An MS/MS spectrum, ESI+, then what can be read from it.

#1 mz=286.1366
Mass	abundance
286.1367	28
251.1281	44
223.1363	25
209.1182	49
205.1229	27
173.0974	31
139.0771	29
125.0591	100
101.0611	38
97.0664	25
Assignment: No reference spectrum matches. No confident formula. Elutes at 3.4 min.

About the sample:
Organism: Homo sapiens
Acquired on: maXis
Study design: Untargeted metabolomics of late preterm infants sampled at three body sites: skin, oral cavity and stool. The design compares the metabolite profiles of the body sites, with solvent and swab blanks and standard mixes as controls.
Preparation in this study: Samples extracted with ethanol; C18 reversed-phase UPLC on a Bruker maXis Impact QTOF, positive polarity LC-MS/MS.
This injection: clinical group: healthy late preterm infant; method: C18 RP-UPLC maXis Impact positive mode; material: feces
